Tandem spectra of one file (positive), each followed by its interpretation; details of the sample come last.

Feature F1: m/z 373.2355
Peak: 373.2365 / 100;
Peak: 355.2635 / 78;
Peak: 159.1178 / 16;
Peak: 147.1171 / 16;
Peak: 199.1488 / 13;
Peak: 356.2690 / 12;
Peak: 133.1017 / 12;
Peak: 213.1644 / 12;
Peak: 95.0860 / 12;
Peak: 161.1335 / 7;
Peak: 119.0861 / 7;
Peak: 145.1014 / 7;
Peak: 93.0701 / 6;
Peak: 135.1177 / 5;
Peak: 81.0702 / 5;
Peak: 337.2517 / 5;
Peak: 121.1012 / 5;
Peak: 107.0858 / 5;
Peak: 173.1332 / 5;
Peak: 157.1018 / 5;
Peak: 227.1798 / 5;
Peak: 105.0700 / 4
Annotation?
Tentative composition C21H34NaO4+. Retention time: 258 s.

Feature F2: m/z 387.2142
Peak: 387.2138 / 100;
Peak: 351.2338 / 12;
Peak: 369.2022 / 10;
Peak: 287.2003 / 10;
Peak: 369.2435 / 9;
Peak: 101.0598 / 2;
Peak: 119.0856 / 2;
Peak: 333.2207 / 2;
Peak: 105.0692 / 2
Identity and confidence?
Likely formula C21H32O5 ([M+Na]+, ion C21H32NaO5+). Retention time: 268 s.

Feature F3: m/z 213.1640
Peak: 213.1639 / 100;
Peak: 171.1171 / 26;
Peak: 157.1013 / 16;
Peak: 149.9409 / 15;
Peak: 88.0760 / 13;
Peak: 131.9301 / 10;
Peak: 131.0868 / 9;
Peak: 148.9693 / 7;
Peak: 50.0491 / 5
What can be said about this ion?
The ion is C16H21+. A better scan would help confirm this. Retention time: 270 s.

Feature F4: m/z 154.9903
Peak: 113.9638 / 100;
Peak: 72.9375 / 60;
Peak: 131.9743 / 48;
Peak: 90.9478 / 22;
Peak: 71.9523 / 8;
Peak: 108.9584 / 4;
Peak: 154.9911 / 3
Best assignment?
Reads as inorganic or metal-containing ion. Estimated probability 0.80. Retention time: 271 s.

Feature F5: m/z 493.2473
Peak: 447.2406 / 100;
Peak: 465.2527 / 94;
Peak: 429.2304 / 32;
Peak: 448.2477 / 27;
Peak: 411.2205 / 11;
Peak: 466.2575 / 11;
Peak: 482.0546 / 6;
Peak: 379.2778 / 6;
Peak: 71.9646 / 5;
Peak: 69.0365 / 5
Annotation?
Precursor loses CO to 465.2527, CH2O2 + H2O to 429.2304. Candidate ion formulas, none certain: C23H41O9S+ (73% of fragment height). Retention time: 272 s.

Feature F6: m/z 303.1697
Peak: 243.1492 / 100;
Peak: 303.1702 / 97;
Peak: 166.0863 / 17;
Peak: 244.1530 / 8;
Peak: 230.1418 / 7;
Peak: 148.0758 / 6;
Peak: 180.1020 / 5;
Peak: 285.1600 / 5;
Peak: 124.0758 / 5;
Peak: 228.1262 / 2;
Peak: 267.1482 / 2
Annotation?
Tentatively CCC1=C(C)C(=O)NC1=Cc1[nH]c(C)c(CCC(=O)O)c1C or a related isomer (C17H22N2O3, [M+H]+). Class: Tetrapyrroles and derivatives. Estimated probability 0.52. Retention time: 274 s.
Structure candidates for C17H22N2O3 [M+H]+, most likely first: CCC1=C(C)C(=O)NC1=Cc1[nH]c(C)c(CCC(=O)O)c1C (0.29); CCC1=C(CC)C(=Cc2[nH]cc(CCC(=O)O)c2C)NC1=O (0.05); CCC1=C(C)C(=O)NC1=Cc1cc(C)c(CCCC(=O)O)[nH]1 (0.04); something else (0.62)
Peak formulas, by exact mass: 124.0758 C7H10NO+; 148.0758 C9H10NO+; 166.0863 C9H12NO2+; 180.1020 C10H14NO2+; 243.1492 C15H19N2O+ loss of C2H4O2; 285.1600 C17H21N2O2+ loss of H2O; 303.1702 precursor

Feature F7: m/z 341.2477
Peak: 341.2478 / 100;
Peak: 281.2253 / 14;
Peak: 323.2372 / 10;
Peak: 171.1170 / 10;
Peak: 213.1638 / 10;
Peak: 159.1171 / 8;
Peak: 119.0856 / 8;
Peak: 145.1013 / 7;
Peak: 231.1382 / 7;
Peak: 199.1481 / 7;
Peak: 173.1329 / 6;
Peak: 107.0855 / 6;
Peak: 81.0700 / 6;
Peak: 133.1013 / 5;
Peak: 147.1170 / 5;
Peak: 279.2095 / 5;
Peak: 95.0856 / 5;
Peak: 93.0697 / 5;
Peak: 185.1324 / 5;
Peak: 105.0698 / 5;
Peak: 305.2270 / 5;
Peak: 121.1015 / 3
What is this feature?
Likely formula C23H36O4 ([M+H-2H2O]+, ion C23H33O2+). Class: Steroids and steroid derivatives. Estimated probability 0.84. Retention time: 275 s.
Structure candidates for C23H36O4 [M+H-2H2O]+, most likely first: CC(CC(=O)O)C1CCC2C3C=CC4CC(O)CCC4(C)C3CC(O)C12C (0.08); CC(CC(=O)O)C1C=CC2C3C(O)CC4CC(O)CCC4(C)C3CCC12C (in silico) (0.03); something else (0.89)
Peak formulas, by exact mass: 81.0700 C6H9+; 93.0697 C7H9+; 95.0856 C7H11+; 105.0698 C8H9+; 107.0855 C8H11+; 119.0856 C9H11+; 121.1015 C9H13+; 133.1013 C10H13+; 145.1013 C11H13+; 147.1170 C11H15+; 159.1171 C12H15+; 171.1170 C13H15+; 173.1329 C13H17+; 185.1324 C14H17+; 199.1481 C15H19+; 213.1638 C16H21+; 231.1382 C15H19O2+; 305.2270 C23H29+ loss of 2 H2O; 323.2372 C23H31O+ loss of H2O; 341.2478 precursor

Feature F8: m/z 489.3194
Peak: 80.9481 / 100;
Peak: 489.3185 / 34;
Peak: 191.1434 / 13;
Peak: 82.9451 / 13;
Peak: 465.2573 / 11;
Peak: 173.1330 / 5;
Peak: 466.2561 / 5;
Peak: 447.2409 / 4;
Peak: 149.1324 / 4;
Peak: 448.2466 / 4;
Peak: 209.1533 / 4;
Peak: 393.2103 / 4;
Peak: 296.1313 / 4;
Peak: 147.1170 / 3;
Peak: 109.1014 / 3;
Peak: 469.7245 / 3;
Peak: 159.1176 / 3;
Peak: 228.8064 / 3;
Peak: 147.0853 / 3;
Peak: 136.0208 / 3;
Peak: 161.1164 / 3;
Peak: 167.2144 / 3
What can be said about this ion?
Tentative composition C29H45O6+. A better scan would help confirm this. Some main peaks are unassigned, so the spectrum may be mixed. Retention time: 277 s.

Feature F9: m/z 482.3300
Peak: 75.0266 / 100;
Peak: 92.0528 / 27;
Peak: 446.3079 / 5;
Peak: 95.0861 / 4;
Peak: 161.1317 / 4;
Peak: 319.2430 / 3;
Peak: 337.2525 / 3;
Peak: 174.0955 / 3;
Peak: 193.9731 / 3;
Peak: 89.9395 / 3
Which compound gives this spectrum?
Tentatively CSCCNC(=O)CCC(C)C1CCC2C3C(O)C(O)C4CC(O)CCC4(C)C3CCC12C or a related isomer (C27H47NO4S, [M+H]+). Class: Steroids and steroid derivatives. Estimated probability 0.52. Retention time: 280 s.
Structure candidates for C27H47NO4S [M+H]+, most likely first: CSCCNC(=O)CCC(C)C1CCC2C3C(O)C(O)C4CC(O)CCC4(C)C3CCC12C (0.41); CSCCNC(=O)CCC(C)C1CCC2C3C(O)CC4CC(O)CCC4(C)C3CC(O)C12C (0.23); something else (0.36)
Peak formulas, by exact mass: 75.0266 C3H7S+; 92.0528 C3H10NS+; 446.3079 C27H44NO2S+ loss of 2 H2O

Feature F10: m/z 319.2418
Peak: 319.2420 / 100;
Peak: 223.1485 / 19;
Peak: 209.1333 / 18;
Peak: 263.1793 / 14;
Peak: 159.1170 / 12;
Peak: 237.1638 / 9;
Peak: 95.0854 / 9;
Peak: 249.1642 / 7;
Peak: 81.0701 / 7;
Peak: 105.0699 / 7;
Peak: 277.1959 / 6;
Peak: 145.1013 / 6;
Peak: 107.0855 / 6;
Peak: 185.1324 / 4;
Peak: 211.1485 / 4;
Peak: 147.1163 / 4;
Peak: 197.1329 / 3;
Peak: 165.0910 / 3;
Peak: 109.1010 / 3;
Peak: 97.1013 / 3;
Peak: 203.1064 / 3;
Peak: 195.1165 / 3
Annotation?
Tentative composition C24H31+. Estimated probability 0.77. Retention time: 281 s.
Peak formulas, by exact mass: 81.0701 C6H9+; 95.0854 C7H11+; 97.1013 C7H13+; 105.0699 C8H9+; 107.0855 C8H11+; 109.1010 C8H13+; 145.1013 C11H13+; 147.1163 C11H15+; 159.1170 C12H15+; 185.1324 C14H17+; 195.1165 C15H15+; 197.1329 C15H17+; 209.1333 C16H17+; 211.1485 C16H19+; 223.1485 C17H19+ loss of C7H12; 237.1638 C18H21+ loss of C6H10; 249.1642 C19H21+ loss of C5H10; 263.1793 C20H23+ loss of C4H8; 277.1959 C21H25+ loss of C3H6; 319.2420 precursor

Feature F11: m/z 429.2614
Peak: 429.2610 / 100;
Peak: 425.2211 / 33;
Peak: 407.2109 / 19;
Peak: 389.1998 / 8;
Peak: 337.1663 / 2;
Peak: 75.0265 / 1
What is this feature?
Tentative composition C24H38NaO5+. A better scan would help confirm this. Retention time: 289 s.

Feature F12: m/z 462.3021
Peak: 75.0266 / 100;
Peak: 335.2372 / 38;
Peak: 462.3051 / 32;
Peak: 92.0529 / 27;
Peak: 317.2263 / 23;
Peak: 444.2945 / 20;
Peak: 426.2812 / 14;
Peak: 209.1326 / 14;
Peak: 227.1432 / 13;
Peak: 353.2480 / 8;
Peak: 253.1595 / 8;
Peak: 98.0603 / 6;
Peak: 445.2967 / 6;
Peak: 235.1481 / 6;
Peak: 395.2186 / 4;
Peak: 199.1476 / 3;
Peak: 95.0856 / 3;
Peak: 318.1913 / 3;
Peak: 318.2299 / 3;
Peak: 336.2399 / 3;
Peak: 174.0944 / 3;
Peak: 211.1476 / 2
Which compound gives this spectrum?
Tentatively CSCCNC(=O)CCC(C)C1CCC2C3C(=O)CC4CC(O)CCC4(C)C3CC(O)C12C (C27H45NO4S, [M+H-H2O]+). Estimated probability 0.57. Retention time: 289 s.
Structure candidates for C27H45NO4S [M+H-H2O]+, most likely first: CSCCNC(=O)CCC(C)C1CCC2C3C(=O)CC4CC(O)CCC4(C)C3CC(O)C12C (0.57); something else (0.43)
Peak formulas, by exact mass: 75.0266 C3H7S+; 92.0529 C3H10NS+; 98.0603 C5H8NO+; 209.1326 C16H17+; 227.1432 C16H19O+; 235.1481 C18H19+; 253.1595 C18H21O+; 317.2263 C24H29+; 335.2372 C24H31O+; 353.2480 C24H33O2+; 444.2945 C27H42NO2S+ loss of H2O; 462.3051 precursor

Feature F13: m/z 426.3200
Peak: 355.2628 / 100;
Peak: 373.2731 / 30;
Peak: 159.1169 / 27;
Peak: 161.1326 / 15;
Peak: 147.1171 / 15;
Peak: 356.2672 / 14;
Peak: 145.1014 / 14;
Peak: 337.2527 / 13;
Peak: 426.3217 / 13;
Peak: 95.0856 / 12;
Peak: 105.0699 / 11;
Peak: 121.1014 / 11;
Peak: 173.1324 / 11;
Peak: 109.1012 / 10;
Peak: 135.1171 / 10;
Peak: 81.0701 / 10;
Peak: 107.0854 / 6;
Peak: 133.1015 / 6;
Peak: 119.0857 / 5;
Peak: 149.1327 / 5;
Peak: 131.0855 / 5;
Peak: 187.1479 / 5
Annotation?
[M+NH4]+ of C24H40O5, probably Muricholic acid, CC(CCC(=O)O)C1CCC2C3C(O)C(O)C4CC(O)CCC4(C)C3CCC12C. Class: Steroids and steroid derivatives. Estimated probability 0.73. Retention time: 295 s.
Structure candidates for C24H40O5 [M+NH4]+, most likely first: Muricholic acid, CC(CCC(=O)O)C1CCC2C3C(O)C(O)C4CC(O)CCC4(C)C3CCC12C (0.73); CC(CCC(=O)O)C1CCC2C3C(O)CC4CC(O)CCC4(C)C3C(O)CC12C (0.05); something else (0.22)
Peak formulas, by exact mass: 81.0701 C6H9+; 95.0856 C7H11+; 105.0699 C8H9+; 107.0854 C8H11+; 109.1012 C8H13+; 119.0857 C9H11+; 121.1014 C9H13+; 131.0855 C10H11+; 133.1015 C10H13+; 135.1171 C10H15+; 145.1014 C11H13+; 147.1171 C11H15+; 149.1327 C11H17+; 159.1169 C12H15+; 161.1326 C12H17+; 173.1324 C13H17+; 187.1479 C14H19+; 337.2527 C24H33O+ loss of H11NO4; 355.2628 C24H35O2+ loss of H9NO3; 373.2731 C24H37O3+ loss of 2 H2O + NH3; 426.3217 precursor

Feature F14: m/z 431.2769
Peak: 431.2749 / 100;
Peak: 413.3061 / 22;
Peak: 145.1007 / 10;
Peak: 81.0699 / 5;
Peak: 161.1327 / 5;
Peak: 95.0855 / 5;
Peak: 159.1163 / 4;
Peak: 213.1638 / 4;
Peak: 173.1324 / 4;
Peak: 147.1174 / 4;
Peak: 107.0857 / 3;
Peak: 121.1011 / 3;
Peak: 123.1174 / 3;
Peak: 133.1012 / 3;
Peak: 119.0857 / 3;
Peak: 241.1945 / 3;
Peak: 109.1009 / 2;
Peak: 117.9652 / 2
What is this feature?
Likely formula C24H40O5 ([M+Na]+, ion C24H40NaO5+). Class: Steroids and steroid derivatives. Estimated probability 0.82. Retention time: 299 s.
Structure candidates for C24H40O5 [M+Na]+, most likely first: cholic acid, CC(CCC(=O)O)C1CCC2C3C(O)CC4CC(O)CCC4(C)C3CC(O)C12C (0.22); CC(C(=O)OCCO)C1CCC2C3C(O)CC4CC(O)CCC4(C)C3CCC12C (0.05); 3alpha,11beta,12beta-Trihydroxy-5beta-cholan-24-oic Acid, CC(CCC(=O)O)C1CCC2C3CCC4CC(O)CCC4(C)C3C(O)C(O)C12C (0.04); 6a,12a-Dihydroxylithocholic acid, CC(CCC(=O)O)C1CCC2C3CC(O)C4CC(O)CCC4(C)C3CC(O)C12C (0.04); 1,3,12-Trihydroxycholan-24-oic acid, CC(CCC(=O)O)C1CCC2C3CCC4CC(O)CC(O)C4(C)C3CC(O)C12C (0.03); something else (0.62)
Peak formulas, by exact mass: 81.0699 C6H9+; 95.0855 C7H11+; 107.0857 C8H11+; 109.1009 C8H13+; 119.0857 C9H11+; 121.1011 C9H13+; 123.1174 C9H15+; 133.1012 C10H13+; 145.1007 C11H13+; 147.1174 C11H15+; 159.1163 C12H15+; 161.1327 C12H17+; 173.1324 C13H17+; 213.1638 C16H21+; 241.1945 C18H25+; 431.2749 precursor

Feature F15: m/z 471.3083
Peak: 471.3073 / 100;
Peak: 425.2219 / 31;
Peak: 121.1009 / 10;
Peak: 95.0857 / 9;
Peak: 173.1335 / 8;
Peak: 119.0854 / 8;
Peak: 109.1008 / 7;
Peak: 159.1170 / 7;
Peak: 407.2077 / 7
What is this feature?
By mass alone: 159.1170 C12H15+, 121.1009 C9H13+, 119.0854 C9H11+, 109.1008 C8H13+, 95.0857 C7H11+. Retention time: 303 s.

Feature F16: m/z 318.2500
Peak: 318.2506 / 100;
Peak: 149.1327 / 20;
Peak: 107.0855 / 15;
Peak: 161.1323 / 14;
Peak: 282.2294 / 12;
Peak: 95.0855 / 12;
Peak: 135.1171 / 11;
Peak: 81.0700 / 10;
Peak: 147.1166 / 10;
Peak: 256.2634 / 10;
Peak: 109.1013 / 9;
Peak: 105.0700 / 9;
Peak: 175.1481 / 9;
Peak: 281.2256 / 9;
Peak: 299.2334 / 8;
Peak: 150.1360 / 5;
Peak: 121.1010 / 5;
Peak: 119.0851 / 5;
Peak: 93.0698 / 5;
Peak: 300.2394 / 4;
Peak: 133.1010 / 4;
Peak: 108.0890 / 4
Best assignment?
Precursor loses H2O to 300.2394, 2 H2O to 282.2294. By mass alone: 149.1327 C11H17+, 135.1171 C10H15+, 121.1010 C9H13+, 109.1013 C8H13+, 107.0855 C8H11+, 105.0700 C8H9+, 95.0855 C7H11+, 93.0698 C7H9+, 81.0700 C6H9+. Retention time: 305 s.

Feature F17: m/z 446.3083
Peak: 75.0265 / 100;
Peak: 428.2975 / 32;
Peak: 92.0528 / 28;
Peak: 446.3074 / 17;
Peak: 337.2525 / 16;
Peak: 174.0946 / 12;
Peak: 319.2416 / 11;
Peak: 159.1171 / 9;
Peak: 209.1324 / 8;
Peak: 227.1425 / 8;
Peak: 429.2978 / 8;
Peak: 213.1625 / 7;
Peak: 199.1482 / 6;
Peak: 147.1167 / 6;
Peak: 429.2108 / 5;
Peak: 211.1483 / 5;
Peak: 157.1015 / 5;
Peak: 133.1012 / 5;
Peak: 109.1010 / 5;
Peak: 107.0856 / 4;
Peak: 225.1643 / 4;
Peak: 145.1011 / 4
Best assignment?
Tentatively CSCCNC(=O)CCC(C)C1CCC2C3C(O)CC4CC(O)CCC4(C)C3CC(O)C12C (C27H47NO4S, [M+H-2H2O]+). Estimated probability 0.67. Retention time: 306 s.
Structure candidates for C27H47NO4S [M+H-2H2O]+, most likely first: CSCCNC(=O)CCC(C)C1CCC2C3C(O)CC4CC(O)CCC4(C)C3CC(O)C12C (0.67); something else (0.33)
Peak formulas, by exact mass: 75.0265 C3H7S+; 92.0528 C3H10NS+; 107.0856 C8H11+; 109.1010 C8H13+; 133.1012 C10H13+; 145.1011 C11H13+; 147.1167 C11H15+; 157.1015 C12H13+; 159.1171 C12H15+; 174.0946 C8H16NOS+; 199.1482 C15H19+; 209.1324 C16H17+; 211.1483 C16H19+; 225.1643 C17H21+; 227.1425 C16H19O+; 319.2416 C24H31+; 337.2525 C24H33O+; 428.2975 C27H42NOS+ loss of H2O; 446.3074 precursor

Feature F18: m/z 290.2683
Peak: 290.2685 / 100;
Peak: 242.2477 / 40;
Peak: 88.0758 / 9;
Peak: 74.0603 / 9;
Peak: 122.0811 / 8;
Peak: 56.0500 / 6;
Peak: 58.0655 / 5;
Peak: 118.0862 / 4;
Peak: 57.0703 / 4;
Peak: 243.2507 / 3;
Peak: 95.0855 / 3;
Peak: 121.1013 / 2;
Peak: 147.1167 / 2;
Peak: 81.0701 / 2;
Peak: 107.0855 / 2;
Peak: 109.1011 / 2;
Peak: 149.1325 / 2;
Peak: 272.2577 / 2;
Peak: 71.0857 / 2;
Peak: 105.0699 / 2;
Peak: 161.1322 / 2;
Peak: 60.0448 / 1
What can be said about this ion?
Likely formula C16H35NO3 ([M+H]+, ion C16H36NO3+). Class: Organonitrogen compounds. Estimated probability 0.88. Retention time: 307 s.
Structure candidates for C16H35NO3 [M+H]+, most likely first: N,N-bis(2-hydroxyethyl)dodecan-1-amine oxide, CCCCCCCCCCCC[N+]([O-])(CCO)CCO (0.49); something else (0.51)
Peak formulas, by exact mass: 56.0500 C3H6N+; 57.0703 C4H9+; 58.0655 C3H8N+; 71.0857 C5H11+; 74.0603 C3H8NO+; 81.0701 C6H9+; 88.0758 C4H10NO+; 95.0855 C7H11+; 107.0855 C8H11+; 109.1011 C8H13+; 118.0862 C5H12NO2+; 121.1013 C9H13+; 122.0811 C4H12NO3+; 147.1167 C11H15+; 149.1325 C11H17+; 242.2477 C15H32NO+ loss of CH4O2; 272.2577 C16H34NO2+ loss of H2O; 290.2685 precursor

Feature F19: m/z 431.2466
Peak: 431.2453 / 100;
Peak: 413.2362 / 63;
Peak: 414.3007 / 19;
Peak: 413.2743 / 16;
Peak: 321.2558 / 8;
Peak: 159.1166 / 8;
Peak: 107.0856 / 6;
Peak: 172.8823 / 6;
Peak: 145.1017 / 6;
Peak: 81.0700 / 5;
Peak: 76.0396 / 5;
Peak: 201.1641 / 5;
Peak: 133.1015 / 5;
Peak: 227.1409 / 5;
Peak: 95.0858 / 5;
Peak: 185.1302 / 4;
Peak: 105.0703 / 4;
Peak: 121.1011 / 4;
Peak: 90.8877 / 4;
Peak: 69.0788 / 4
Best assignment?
Precursor loses H2O to 413.2362. By mass alone: 159.1166 C12H15+, 145.1017 C11H13+, 133.1015 C10H13+, 121.1011 C9H13+, 107.0856 C8H11+, 105.0703 C8H9+, 95.0858 C7H11+, 81.0700 C6H9+, 76.0396 C2H6NO2+. Retention time: 309 s.

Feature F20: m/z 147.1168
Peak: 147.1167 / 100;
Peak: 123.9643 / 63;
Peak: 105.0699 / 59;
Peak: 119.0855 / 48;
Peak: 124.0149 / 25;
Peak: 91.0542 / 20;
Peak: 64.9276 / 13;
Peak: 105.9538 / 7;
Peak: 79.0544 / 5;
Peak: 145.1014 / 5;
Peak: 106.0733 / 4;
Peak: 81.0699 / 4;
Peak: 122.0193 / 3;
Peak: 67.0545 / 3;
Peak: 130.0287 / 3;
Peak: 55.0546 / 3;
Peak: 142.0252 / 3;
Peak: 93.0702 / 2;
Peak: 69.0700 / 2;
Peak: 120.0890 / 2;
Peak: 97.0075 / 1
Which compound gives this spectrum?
Tentative composition C11H15+. Estimated probability 0.89. Retention time: 309 s.
Peak formulas, by exact mass: 55.0546 C4H7+ loss of C7H8; 67.0545 C5H7+ loss of C6H8; 79.0544 C6H7+ loss of C5H8; 81.0699 C6H9+ loss of C5H6; 91.0542 C7H7+ loss of C4H8; 105.0699 C8H9+ loss of C3H6; 119.0855 C9H11+ loss of C2H4; 147.1167 precursor

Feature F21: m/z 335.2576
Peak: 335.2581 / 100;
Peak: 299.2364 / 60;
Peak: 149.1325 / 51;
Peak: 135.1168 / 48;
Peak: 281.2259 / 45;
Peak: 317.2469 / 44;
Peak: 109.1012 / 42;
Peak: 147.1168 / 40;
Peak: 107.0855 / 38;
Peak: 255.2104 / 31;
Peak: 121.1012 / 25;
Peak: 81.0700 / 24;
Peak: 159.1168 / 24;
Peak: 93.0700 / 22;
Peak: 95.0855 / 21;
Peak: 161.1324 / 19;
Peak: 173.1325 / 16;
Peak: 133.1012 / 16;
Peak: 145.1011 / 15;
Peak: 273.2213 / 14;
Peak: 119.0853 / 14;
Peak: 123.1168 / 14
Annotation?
Tentatively 11-Keto-pregnanediol, CC(O)C1CCC2C3CCC4CC(O)CCC4(C)C3C(=O)CC12C or a related isomer (C21H34O3, [M+H]+). Class: Steroids and steroid derivatives. Estimated probability 0.65. Retention time: 311 s.
Structure candidates for C21H34O3 [M+H]+, most likely first: 11-Keto-pregnanediol, CC(O)C1CCC2C3CCC4CC(O)CCC4(C)C3C(=O)CC12C (0.11); something else (0.89)
Peak formulas, by exact mass: 81.0700 C6H9+; 93.0700 C7H9+; 95.0855 C7H11+; 107.0855 C8H11+; 109.1012 C8H13+; 119.0853 C9H11+; 121.1012 C9H13+; 123.1168 C9H15+; 133.1012 C10H13+; 135.1168 C10H15+; 145.1011 C11H13+; 147.1168 C11H15+; 149.1325 C11H17+; 159.1168 C12H15+; 161.1324 C12H17+; 173.1325 C13H17+; 255.2104 C19H27+ loss of C2H8O3; 273.2213 C19H29O+ loss of C2H6O2; 281.2259 C21H29+ loss of 3 H2O; 299.2364 C21H31O+ loss of 2 H2O; 317.2469 C21H33O2+ loss of H2O; 335.2581 precursor

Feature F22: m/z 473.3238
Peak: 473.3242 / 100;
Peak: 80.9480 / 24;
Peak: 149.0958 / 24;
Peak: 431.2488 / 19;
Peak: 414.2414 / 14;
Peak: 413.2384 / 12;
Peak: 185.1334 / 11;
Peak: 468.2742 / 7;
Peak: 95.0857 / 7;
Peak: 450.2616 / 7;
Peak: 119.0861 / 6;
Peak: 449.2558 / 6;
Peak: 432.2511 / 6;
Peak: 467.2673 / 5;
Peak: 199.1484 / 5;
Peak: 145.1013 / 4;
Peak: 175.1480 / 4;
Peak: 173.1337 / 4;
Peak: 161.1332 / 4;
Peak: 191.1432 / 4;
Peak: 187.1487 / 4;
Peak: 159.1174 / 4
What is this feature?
By mass alone: 161.1332 C12H17+, 159.1174 C12H15+, 149.0958 C10H13O+, 145.1013 C11H13+, 119.0861 C9H11+, 95.0857 C7H11+. Retention time: 314 s.

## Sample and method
Organism or sample type: Rattus
Acquired on: Q Exactive
Preparation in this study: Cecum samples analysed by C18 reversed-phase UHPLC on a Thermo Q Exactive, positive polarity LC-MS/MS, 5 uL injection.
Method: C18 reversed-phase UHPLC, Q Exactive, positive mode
Material: cecum
Title: SEED - Rat Cecum
Keywords: SEED, CMI, rat, cecum
Repository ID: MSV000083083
